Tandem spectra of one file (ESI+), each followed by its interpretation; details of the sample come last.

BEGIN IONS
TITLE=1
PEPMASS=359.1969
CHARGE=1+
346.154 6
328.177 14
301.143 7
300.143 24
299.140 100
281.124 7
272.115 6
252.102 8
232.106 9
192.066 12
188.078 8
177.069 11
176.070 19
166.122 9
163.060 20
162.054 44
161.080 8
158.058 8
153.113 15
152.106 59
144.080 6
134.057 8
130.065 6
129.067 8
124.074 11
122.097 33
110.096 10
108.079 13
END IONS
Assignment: Composition C20H27N2O4+; not identified further. A better scan would help confirm this. tR 1108 s.

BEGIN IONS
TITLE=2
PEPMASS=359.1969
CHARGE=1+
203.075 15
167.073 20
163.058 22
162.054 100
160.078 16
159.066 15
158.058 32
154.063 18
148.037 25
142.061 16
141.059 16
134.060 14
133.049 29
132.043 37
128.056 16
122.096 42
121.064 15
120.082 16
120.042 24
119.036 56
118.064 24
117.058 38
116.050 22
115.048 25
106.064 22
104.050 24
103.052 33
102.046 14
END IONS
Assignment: [M+H]+ of C20H26N2O4; best candidate, uncertain: Gelsemicine, CCC1NC2CC3(C(=O)N(OC)c4cc(OC)ccc43)C3CC1C2CO3. Class: Gelsemium alkaloids. tR 1103 s.
Annotated peaks: 102.046: C8H6+•; 106.064: C7H8N+; 116.050: C8H6N+; 118.064: C8H8N+; 119.036: C7H5NO+•; 121.064: C8H9O+; 122.096: C8H12N+; 133.049: C5H9O4+; 134.060: C8H8NO+; 154.063: C8H10O3+•; 159.066: C10H9NO+•; 162.054: C9H8NO2+; 167.073: C12H9N+•
Structure candidates for C20H26N2O4 [M+H]+, most likely first: Gelsemicine, CCC1NC2CC3(C(=O)N(OC)c4cc(OC)ccc43)C3CC1C2CO3: 0.62; something else: 0.38

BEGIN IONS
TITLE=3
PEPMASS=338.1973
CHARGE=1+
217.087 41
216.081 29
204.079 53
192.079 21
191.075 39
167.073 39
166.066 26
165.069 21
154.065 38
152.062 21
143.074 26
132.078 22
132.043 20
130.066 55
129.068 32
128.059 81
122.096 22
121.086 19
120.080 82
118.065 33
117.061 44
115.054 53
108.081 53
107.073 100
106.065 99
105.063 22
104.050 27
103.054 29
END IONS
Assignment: Low-mass fragments fit 122.096 C8H12N+, 120.080 C8H10N+, 118.065 C8H8N+, 115.054 C9H7+, 106.065 C7H8N+, 103.054 C8H7+. Possible markers: 120.080 (phenylalanine immonium). tR 1108 s.

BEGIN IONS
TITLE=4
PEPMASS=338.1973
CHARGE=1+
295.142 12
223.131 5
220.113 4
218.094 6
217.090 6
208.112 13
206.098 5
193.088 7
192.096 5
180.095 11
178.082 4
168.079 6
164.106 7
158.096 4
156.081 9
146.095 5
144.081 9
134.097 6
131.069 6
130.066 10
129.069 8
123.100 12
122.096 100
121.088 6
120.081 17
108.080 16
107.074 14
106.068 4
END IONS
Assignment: Low-mass fragments fit 164.106 C10H14NO+, 122.096 C8H12N+, 120.081 C8H10N+, 108.080 C7H10N+. Possible markers: 120.081 (phenylalanine immonium). Ranked ion formulas (unconfirmed): C18H28NO5+, score 0.09. tR 1103 s.

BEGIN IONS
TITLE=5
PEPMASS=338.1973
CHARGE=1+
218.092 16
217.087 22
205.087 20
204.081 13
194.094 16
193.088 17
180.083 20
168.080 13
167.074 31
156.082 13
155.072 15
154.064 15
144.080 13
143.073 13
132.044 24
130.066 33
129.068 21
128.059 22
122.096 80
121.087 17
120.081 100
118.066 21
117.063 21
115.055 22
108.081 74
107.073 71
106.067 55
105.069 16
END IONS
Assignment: Low-mass fragments fit 144.080 C10H10N+, 122.096 C8H12N+, 120.081 C8H10N+, 108.081 C7H10N+, 105.069 C8H9+. Possible markers: 120.081 (phenylalanine immonium). Ranked ion formulas (unconfirmed): C18H28NO5+, score 0.14. tR 1108 s.

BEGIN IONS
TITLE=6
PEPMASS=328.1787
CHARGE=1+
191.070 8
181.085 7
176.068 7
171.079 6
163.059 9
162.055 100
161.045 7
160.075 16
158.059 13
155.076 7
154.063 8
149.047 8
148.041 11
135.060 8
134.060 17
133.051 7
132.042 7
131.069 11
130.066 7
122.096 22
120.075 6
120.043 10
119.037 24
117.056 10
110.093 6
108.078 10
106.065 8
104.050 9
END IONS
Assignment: Low-mass fragments fit 122.096 C8H12N+. tR 1100 s.

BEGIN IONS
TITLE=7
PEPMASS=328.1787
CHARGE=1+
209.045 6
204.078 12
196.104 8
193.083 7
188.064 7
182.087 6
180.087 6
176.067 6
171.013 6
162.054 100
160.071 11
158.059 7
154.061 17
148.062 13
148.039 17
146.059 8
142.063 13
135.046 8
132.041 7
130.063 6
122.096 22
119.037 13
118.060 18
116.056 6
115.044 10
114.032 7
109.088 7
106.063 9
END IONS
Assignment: Low-mass fragments fit 122.096 C8H12N+. tR 1105 s.

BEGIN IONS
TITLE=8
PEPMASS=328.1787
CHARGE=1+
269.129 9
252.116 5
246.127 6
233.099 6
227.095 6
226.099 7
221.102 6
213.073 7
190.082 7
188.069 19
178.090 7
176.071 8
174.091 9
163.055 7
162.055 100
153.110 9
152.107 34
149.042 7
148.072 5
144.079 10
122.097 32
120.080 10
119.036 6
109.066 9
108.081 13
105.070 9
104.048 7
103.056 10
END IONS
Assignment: Low-mass fragments fit 152.107 C9H14NO+, 120.080 C8H10N+. tR 1104 s.

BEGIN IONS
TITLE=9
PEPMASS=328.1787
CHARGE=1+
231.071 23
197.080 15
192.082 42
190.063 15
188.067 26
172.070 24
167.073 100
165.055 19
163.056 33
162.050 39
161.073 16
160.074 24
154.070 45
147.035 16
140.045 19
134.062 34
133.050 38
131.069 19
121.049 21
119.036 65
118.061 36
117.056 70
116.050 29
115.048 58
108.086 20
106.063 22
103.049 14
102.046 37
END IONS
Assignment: Low-mass fragments fit 140.045 C5H6N3O2+, 121.049 C4H9O4+. tR 1105 s.

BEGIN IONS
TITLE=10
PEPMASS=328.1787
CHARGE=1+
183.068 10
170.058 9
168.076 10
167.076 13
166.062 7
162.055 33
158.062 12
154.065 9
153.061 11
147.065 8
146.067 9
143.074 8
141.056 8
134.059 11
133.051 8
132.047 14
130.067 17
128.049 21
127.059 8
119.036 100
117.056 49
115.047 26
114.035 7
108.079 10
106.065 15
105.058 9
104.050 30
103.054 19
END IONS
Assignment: Low-mass fragments fit 168.076 C7H10N3O2+, 128.049 C9H6N+, 106.065 C7H8N+, 104.050 C7H6N+, 103.054 C8H7+. tR 1100 s.

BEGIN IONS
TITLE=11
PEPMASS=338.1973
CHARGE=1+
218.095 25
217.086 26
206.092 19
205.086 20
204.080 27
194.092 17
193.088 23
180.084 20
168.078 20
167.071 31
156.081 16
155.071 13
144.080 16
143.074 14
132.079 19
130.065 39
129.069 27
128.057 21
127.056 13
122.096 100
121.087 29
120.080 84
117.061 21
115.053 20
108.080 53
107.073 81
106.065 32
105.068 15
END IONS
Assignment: Low-mass fragments fit 144.080 C10H10N+, 129.069 C10H9+, 122.096 C8H12N+, 120.080 C8H10N+, 115.053 C9H7+, 108.080 C7H10N+, 106.065 C7H8N+. Possible markers: 120.080 (phenylalanine immonium). Ranked ion formulas (unconfirmed): C18H28NO5+, score 0.15. tR 1104 s.

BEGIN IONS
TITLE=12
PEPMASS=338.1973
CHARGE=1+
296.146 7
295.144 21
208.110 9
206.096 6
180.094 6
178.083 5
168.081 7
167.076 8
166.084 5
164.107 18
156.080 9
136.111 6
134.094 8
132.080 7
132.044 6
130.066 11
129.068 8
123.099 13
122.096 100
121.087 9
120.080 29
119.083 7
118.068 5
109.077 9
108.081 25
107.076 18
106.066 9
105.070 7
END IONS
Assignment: Low-mass fragments fit 164.107 C10H14NO+, 132.080 C9H10N+, 122.096 C8H12N+, 120.080 C8H10N+, 108.081 C7H10N+, 105.070 C8H9+. Possible markers: 120.080 (phenylalanine immonium). Ranked ion formulas (unconfirmed): C18H28NO5+, score 0.10. tR 1107 s.

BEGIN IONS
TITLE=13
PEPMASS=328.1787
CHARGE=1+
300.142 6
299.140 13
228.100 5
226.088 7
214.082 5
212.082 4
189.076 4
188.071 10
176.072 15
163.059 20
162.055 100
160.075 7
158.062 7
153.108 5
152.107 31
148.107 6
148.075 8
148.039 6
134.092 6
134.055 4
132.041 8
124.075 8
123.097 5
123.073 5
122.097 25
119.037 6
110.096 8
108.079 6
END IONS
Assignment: Low-mass fragments fit 152.107 C9H14NO+, 148.107 C5H14N3O2+, 124.075 C7H10NO+, 110.096 C7H12N+. tR 1099 s.

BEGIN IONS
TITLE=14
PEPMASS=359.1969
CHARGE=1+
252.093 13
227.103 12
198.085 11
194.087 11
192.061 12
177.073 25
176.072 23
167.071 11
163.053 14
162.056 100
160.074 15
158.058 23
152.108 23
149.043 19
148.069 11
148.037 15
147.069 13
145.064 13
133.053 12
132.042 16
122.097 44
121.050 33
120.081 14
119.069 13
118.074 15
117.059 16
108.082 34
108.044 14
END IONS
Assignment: Composition C20H27N2O4+; not identified further. tR 1109 s.

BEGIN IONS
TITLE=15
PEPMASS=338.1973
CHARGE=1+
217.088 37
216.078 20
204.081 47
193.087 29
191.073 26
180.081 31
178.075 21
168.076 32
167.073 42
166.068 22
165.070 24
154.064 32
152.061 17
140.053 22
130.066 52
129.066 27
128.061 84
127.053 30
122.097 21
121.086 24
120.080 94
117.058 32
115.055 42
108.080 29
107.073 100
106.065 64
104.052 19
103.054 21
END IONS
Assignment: Low-mass fragments fit 120.080 C8H10N+, 108.080 C7H10N+, 106.065 C7H8N+, 103.054 C8H7+. Possible markers: 120.080 (phenylalanine immonium). tR 1104 s.

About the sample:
Source: Mostuea brunonis
Acquired on: Agilent 6530 QTOF
Preparation in this study: Stem alkaloid extract analysed on an Agilent 6530 QTOF.
Sample: method: Agilent 6530 QTOF; material: stem; extract: alkaloid extract
Project: Mostuea brunonis stem alkaloid extract
MassIVE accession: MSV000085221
